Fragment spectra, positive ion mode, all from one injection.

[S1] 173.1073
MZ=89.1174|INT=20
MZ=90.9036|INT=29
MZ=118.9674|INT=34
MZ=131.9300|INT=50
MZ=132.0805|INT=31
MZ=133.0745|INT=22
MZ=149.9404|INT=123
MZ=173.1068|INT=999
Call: Reads as inorganic or metal-containing ion. (p = 0.80). It comes off at 9.4 min.

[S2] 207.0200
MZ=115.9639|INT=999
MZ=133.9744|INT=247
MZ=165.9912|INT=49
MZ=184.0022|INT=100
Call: Reads as inorganic or metal-containing ion. A better scan would help confirm this. (p = 0.78). It comes off at 9.5 min.

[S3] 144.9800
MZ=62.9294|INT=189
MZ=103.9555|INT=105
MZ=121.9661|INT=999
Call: Reads as inorganic or metal-containing ion. A better scan would help confirm this. (p = 0.78). It comes off at 9.5 min.

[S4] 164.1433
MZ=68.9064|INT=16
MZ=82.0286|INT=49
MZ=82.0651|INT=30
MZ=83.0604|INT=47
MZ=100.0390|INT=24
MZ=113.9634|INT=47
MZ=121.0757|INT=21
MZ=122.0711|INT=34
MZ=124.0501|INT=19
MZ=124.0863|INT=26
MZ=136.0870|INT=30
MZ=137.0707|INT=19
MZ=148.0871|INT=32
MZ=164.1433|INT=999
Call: Tentative composition C11H18N+. A better scan would help confirm this. It comes off at 9.5 min.

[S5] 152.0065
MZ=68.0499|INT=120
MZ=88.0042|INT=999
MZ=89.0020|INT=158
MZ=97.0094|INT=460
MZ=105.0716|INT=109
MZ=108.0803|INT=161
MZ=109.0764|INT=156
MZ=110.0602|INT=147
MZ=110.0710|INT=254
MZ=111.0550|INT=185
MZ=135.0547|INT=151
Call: No confident formula. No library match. It comes off at 9.6 min.

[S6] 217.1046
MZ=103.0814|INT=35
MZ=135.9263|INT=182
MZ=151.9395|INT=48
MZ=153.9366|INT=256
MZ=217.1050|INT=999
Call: Reads as inorganic or metal-containing ion. A better scan would help confirm this. (p = 0.78). It comes off at 9.6 min.

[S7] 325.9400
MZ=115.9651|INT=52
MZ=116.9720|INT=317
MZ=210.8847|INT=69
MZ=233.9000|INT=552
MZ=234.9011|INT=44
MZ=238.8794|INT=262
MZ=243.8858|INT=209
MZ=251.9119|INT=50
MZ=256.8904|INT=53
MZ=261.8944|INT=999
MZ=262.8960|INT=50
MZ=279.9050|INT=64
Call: Reads as inorganic or metal-containing ion. (p = 0.80). It comes off at 9.6 min.

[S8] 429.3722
MZ=57.0703|INT=76 = C4H9+
MZ=71.0856|INT=96 = C5H11+
MZ=107.0352|INT=68
MZ=135.0909|INT=66
MZ=163.1118|INT=107 = C11H15O+
MZ=165.0910|INT=999 = C10H13O2+
MZ=175.1110|INT=80 = C12H15O+
MZ=177.1287|INT=65
MZ=191.1066|INT=69 = C12H15O2+
MZ=381.2624|INT=71
MZ=419.7155|INT=73
MZ=429.3726|INT=250 = precursor
Call: Tentative composition C29H49O2+. (p = 0.86). It comes off at 9.6 min.
Ranked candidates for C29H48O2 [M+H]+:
30% Cc1c(C)c2c(c(C)c1O)C=CC(C)(CCCC(C)CCCC(C)CCCC(C)C)O2
6% Cc1c(C)c2c(c(C)c1O)CCC(C)(CCCC(C)CCCC(C)CCC1CC1C)O2
64% none of these

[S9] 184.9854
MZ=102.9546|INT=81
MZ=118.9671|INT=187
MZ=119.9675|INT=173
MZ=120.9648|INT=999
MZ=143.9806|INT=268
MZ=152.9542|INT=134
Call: Reads as inorganic or metal-containing ion. (p = 0.80). It comes off at 9.6 min.

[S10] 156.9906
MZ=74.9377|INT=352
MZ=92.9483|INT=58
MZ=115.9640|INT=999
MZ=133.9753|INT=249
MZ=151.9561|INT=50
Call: Reads as inorganic or metal-containing ion. (p = 0.80). It comes off at 9.7 min.

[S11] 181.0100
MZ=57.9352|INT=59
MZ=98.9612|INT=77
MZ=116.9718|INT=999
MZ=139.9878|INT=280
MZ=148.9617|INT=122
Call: Reads as inorganic or metal-containing ion. (p = 0.80). It comes off at 9.7 min.

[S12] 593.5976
MZ=309.3258|INT=332 = C20H41N2+
MZ=310.3091|INT=999 = C20H40NO+
MZ=311.3120|INT=137
MZ=327.3364|INT=287 = C20H43N2O+
Call: Likely CCCCCCCCCCCCCCCCCC(=O)NCCNC(=O)CCCCCCCCCCCCCCCCC or a close isomer (C38H76N2O2, [M+H]+). Likely class: Fatty Acyls. (p = 0.75). It comes off at 9.7 min.
Ranked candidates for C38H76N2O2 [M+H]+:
75% CCCCCCCCCCCCCCCCCC(=O)NCCNC(=O)CCCCCCCCCCCCCCCCC
25% none of these

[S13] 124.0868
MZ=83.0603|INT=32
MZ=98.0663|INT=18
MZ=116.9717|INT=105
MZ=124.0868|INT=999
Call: Tentative composition C6H10N3+. It comes off at 9.8 min.

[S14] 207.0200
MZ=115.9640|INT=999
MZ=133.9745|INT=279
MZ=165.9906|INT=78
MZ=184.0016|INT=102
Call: Reads as inorganic or metal-containing ion. A better scan would help confirm this. (p = 0.78). It comes off at 9.8 min.

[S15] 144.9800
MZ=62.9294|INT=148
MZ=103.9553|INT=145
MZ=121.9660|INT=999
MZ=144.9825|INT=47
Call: Reads as inorganic or metal-containing ion. A better scan would help confirm this. (p = 0.78). It comes off at 9.9 min.

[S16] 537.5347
MZ=70.0156|INT=43
MZ=80.0142|INT=49
MZ=140.8155|INT=54
MZ=204.1121|INT=59
MZ=240.0504|INT=54
MZ=247.2224|INT=57
MZ=253.7398|INT=72
MZ=281.2964|INT=219
MZ=282.2784|INT=999 = C18H36NO+
MZ=299.3063|INT=109 = C18H39N2O+
Call: Likely formula C34H68N2O2 ([M+H]+, ion C34H69N2O2+). A better scan would help confirm this. (p = 0.72). It comes off at 10.0 min.
Ranked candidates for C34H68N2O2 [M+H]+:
36% N-[2-(hexadecanoylamino)ethyl]hexadecanamide, CCCCCCCCCCCCCCCC(=O)NCCNC(=O)CCCCCCCCCCCCCCC
12% 2-hexyl-N-[2-(2-hexyldecanoylamino)ethyl]decanamide, CCCCCCCCC(CCCCCC)C(=O)NCCNC(=O)C(CCCCCC)CCCCCCCC
3% 2-pentyl-N-[2-(2-pentylundecanoylamino)ethyl]undecanamide, CCCCCCCCCC(CCCCC)C(=O)NCCNC(=O)C(CCCCC)CCCCCCCCC
49% none of these

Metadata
Source: Rattus
Acquired on: Q Exactive
Preparation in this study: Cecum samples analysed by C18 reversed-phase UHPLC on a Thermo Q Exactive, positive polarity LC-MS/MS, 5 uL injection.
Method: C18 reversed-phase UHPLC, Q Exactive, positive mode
Material: cecum
Dataset: SEED - Rat Cecum
Repository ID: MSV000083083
